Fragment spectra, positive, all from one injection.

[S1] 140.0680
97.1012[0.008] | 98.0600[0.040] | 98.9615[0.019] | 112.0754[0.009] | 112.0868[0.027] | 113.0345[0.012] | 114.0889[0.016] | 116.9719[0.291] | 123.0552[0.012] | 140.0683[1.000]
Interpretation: Reads as inorganic or metal-containing ion. A better scan would help confirm this. Confidence 0.78. Retention 6.4 min.

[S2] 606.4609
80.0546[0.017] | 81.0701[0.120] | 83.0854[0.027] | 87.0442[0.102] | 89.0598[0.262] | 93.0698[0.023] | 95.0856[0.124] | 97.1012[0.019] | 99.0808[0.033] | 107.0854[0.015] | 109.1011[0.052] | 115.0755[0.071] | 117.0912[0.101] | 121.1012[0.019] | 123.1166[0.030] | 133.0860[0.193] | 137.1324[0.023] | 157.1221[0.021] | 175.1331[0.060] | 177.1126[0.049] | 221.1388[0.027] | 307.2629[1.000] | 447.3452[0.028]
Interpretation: C32H64NO9+; most likely C32H60O9 as [M+NH4]+. No structure assigned. Confidence 0.88. Retention 6.4 min.
Chance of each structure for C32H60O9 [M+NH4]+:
- CCCCCC=CCC=CCCCCCCCC(=O)OCCOCCOCCOCCOCCOCCOCCO (in silico): 18%
- other: 82%
Fragment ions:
- 81.0701 = C6H9+
- 87.0442 = C4H7O2+
- 95.0856 = C7H11+
- 109.1011 = C8H13+
- 115.0755 = C6H11O2+
- 117.0912 = C6H13O2+
- 175.1331 = C9H19O3+
- 307.2629 = C20H35O2+

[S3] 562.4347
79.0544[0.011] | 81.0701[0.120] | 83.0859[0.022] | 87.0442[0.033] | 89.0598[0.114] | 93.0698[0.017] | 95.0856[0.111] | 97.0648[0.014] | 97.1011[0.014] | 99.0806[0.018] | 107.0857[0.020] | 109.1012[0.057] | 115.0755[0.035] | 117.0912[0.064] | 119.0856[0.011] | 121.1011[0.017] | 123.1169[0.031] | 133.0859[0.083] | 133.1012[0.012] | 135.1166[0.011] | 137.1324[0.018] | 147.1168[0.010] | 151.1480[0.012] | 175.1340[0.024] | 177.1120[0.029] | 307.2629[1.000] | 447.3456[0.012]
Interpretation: [M+NH4]+ of C30H56O8; a weak lead is CCCCCC=CCC=CCCCCCCCC(=O)OCCOCCOCCOCCOCCOCCO or something close to it. Confidence 0.64. Retention 6.4 min.
Chance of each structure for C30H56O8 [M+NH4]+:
- CCCCCC=CCC=CCCCCCCCC(=O)OCCOCCOCCOCCOCCOCCO: 64%
- other: 36%
Fragment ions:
- 81.0701 = C6H9+
- 95.0856 = C7H11+
- 109.1012 = C8H13+
- 117.0912 = C6H13O2+
- 307.2629 = C20H35O2+

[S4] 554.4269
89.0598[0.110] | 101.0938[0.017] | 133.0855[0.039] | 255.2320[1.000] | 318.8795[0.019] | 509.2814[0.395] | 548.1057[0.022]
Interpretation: [M+NH4]+ of C28H56O9; a weak lead is CCCCCCCCCCCCCC(=O)OCCOCCOCCOCCOCCOCCOCCO or something close to it. Confidence 0.56. Retention 6.1 min.
Chance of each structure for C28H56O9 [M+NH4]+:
- CCCCCCCCCCCCCC(=O)OCCOCCOCCOCCOCCOCCOCCO: 56%
- other: 44%
Fragment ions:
- 89.0598 = C4H9O2+
- 255.2320 = C16H31O2+

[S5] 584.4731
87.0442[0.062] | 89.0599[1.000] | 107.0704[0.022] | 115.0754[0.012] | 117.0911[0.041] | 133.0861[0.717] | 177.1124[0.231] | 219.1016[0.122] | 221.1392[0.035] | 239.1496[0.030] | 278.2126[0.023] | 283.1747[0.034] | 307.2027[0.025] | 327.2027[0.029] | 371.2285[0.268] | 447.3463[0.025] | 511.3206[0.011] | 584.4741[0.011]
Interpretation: [M+NH4]+ of C30H62O9; a weak lead is CCCCCCCCCCCCCCOCCOCCOCCOCCOCCOCCOCCOCCO or something close to it. Confidence 0.59. Retention 6.3 min.
Chance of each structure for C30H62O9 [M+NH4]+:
- CCCCCCCCCCCCCCOCCOCCOCCOCCOCCOCCOCCOCCO: 59%
- other: 41%
Fragment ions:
- 87.0442 = C4H7O2+
- 89.0599 = C4H9O2+
- 117.0911 = C6H13O2+
- 133.0861 = C6H13O3+
- 177.1124 = C8H17O4+
- 219.1016 = C13H15O3+
- 371.2285 = C16H35O9+
- 584.4741 = precursor

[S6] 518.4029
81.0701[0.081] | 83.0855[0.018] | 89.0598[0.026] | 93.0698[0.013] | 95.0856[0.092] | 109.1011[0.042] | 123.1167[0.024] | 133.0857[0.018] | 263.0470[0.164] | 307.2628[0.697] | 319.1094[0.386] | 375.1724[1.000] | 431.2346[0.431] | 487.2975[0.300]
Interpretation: Best ion formula, uncertain: C26H57NNaO7+. This ion alone may not settle the call. Much of the strong signal is not assigned to this ion. Retention 6.4 min.

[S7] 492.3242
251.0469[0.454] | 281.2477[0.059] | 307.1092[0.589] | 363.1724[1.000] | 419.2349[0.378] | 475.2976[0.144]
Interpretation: Tentatively bis(2,4-ditert-butylphenyl) hydrogen phosphate, CC(C)(C)c1ccc(OP(=O)(O)Oc2ccc(C(C)(C)C)cc2C(C)(C)C)c(C(C)(C)C)c1 (C28H43O4P, [M+NH4]+). Confidence 0.64. Retention 6.3 min.
Chance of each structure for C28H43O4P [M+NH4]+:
- bis(2,4-ditert-butylphenyl) hydrogen phosphate, CC(C)(C)c1ccc(OP(=O)(O)Oc2ccc(C(C)(C)C)cc2C(C)(C)C)c(C(C)(C)C)c1: 64%
- bis(2,6-ditert-butylphenyl) hydrogen phosphate, CC(C)(C)c1cccc(C(C)(C)C)c1OP(=O)(O)Oc1c(C(C)(C)C)cccc1C(C)(C)C: 4%
- bis(3,5-ditert-butylphenyl) hydrogen phosphate, CC(C)(C)c1cc(OP(=O)(O)Oc2cc(C(C)(C)C)cc(C(C)(C)C)c2)cc(C(C)(C)C)c1: 3%
- other: 29%
Fragment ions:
- 251.0469 = C12H12O4P+
- 307.1092 = C16H20O4P+
- 363.1724 = C20H28O4P+
- 419.2349 = C24H36O4P+
- 475.2976 = C28H44O4P+

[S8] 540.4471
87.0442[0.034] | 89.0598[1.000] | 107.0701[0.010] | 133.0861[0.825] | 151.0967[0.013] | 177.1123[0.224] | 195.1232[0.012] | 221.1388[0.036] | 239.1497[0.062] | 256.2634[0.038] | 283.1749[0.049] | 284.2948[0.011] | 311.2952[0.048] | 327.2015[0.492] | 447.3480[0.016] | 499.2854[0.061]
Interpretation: [M+NH4]+ of C28H58O8; a weak lead is CCCCCCCCCCCCCCOCCOCCOCCOCCOCCOCCOCCO or something close to it. Likely class: Organooxygen compounds. Confidence 0.60. Retention 6.3 min.
Chance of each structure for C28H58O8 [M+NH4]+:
- CCCCCCCCCCCCCCOCCOCCOCCOCCOCCOCCOCCO: 60%
- other: 40%
Fragment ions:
- 239.1497 = C10H23O6+
- 283.1749 = C12H27O7+
- 327.2015 = C14H31O8+

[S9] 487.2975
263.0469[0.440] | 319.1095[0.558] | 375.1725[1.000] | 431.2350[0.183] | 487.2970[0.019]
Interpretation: Tentatively CC(C)(C)c1cc2c(c(C(C)(C)C)c1)OP(=O)(O)Oc1c(cc(C(C)(C)C)cc1C(C)(C)C)C2 (C29H43O4P, [M+H]+). Likely class: Organic phosphoric acids and derivatives. Confidence 0.54. Retention 6.1 min.
Chance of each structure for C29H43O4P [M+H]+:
- CC(C)(C)c1cc2c(c(C(C)(C)C)c1)OP(=O)(O)Oc1c(cc(C(C)(C)C)cc1C(C)(C)C)C2: 54%
- CC(C)(C)c1ccc2c(C(C)(C)C)c1Cc1c(C(C)(C)C)ccc(c1C(C)(C)C)OP(=O)(O)O2: 4%
- COP1(=O)Oc2c(cc(C(C)(C)C)cc2C(C)(C)C)-c2cc(C(C)(C)C)cc(C(C)(C)C)c2O1: 4%
- CC(C)(C)c1cc2c(c(C(C)(C)C)c1)Cc1c(cc(C(C)(C)C)cc1C(C)(C)C)OP(=O)(O)O2: 4%
- other: 34%
Fragment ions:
- 263.0469 = C13H12O4P+
- 319.1095 = C17H20O4P+
- 375.1725 = C21H28O4P+
- 431.2350 = C25H36O4P+
- 487.2970 = precursor

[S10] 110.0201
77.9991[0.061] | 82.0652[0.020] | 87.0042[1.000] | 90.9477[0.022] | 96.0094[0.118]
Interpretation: Reads as magnesium adduct ion (MgC2H4N3O+). Confidence 0.92. Retention 6.3 min.

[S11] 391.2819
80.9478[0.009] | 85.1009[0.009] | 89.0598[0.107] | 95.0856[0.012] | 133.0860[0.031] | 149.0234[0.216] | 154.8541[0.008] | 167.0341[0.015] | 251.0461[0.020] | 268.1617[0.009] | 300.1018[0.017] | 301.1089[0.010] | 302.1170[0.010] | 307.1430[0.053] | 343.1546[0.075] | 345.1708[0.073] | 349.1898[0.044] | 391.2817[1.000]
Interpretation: Best ion formula, uncertain: C22H40NaO4+. A better scan would help confirm this. Retention 6.5 min.

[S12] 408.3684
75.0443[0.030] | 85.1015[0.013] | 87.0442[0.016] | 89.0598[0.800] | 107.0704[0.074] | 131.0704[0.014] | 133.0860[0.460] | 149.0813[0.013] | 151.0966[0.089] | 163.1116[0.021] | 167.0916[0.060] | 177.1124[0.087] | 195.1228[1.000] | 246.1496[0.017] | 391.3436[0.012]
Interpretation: [M+NH4]+ of C22H46O5; a weak lead is 2-[2-[2-(2-tetradecoxyethoxy)ethoxy]ethoxy]ethanol, CCCCCCCCCCCCCCOCCOCCOCCOCCO or something close to it. Confidence 0.64. Retention 6.4 min.
Chance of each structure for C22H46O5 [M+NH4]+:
- 2-[2-[2-(2-tetradecoxyethoxy)ethoxy]ethoxy]ethanol, CCCCCCCCCCCCCCOCCOCCOCCOCCO: 64%
- other: 36%
Fragment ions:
- 107.0704 = C4H11O3+
- 151.0966 = C6H15O4+
- 167.0916 = C6H15O5+
- 195.1228 = C8H19O5+

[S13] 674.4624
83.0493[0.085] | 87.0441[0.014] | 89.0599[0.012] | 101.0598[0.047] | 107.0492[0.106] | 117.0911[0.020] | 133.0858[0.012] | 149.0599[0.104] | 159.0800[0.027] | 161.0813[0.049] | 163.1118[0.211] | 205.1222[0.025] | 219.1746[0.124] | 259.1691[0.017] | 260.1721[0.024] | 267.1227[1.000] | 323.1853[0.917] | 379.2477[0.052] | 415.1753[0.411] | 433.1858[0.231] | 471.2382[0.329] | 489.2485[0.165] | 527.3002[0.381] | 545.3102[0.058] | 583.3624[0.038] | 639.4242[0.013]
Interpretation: Likely CC(C)(C)c1cc(CCC(=O)OCC(CO)(CO)COC(=O)CCc2cc(C(C)(C)C)c(O)c(C(C)(C)C)c2)cc(C(C)(C)C)c1O (C39H60O8, [M+NH4]+). Confidence 0.77. Retention 6.5 min.
Chance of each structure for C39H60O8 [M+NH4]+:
- CC(C)(C)c1cc(CCC(=O)OCC(CO)(CO)COC(=O)CCc2cc(C(C)(C)C)c(O)c(C(C)(C)C)c2)cc(C(C)(C)C)c1O: 77%
- other: 23%
Fragment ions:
- 83.0493 = C5H7O+
- 101.0598 = C5H9O2+
- 107.0492 = C7H7O+ hydroxybenzyl
- 149.0599 = C9H9O2+
- 161.0813 = C7H13O4+
- 163.1118 = C11H15O+
- 219.1746 = C15H23O+ from *Cc1cc(C(C)(C)C)c(O)c(C(C)(C)C)c1
- 267.1227 = C14H19O5+
- 323.1853 = C18H27O5+
- 379.2477 = C22H35O5+
- 433.1858 = C23H29O8+
- 489.2485 = C27H37O8+
- 545.3102 = C31H45O8+

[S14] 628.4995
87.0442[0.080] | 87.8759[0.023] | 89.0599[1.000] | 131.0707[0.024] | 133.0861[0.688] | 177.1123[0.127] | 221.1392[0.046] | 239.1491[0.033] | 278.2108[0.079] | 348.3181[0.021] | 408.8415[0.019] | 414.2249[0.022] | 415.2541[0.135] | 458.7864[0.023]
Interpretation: [M+NH4]+ of C32H66O10; a weak lead is CCCCCCCCCCCCCCOCCOCCOCCOCCOCCOCCOCCOCCOCCO or something close to it. Confidence 0.65. Retention 6.3 min.
Chance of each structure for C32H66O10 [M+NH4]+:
- CCCCCCCCCCCCCCOCCOCCOCCOCCOCCOCCOCCOCCOCCO: 65%
- other: 35%
Fragment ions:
- 87.0442 = C4H7O2+
- 89.0599 = C4H9O2+
- 133.0861 = C6H13O3+
- 177.1123 = C8H17O4+
- 221.1392 = C10H21O5+
- 278.2108 = C17H28NO2+
- 415.2541 = C18H39O10+

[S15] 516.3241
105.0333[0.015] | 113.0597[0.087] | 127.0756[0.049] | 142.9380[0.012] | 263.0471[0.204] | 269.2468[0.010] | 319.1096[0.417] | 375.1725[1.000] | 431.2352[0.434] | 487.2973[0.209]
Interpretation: Best ion formula, uncertain: C32H42N3O3+. A better scan would help confirm this. Retention 6.1 min.

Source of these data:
Sample origin: Homo sapiens
Instrument: Q Exactive
Material: tooth powder
Method: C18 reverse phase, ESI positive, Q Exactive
Clinical group: no disease reported
Extract: methanol-water (1:1)
Study: phase2 1000 teeth
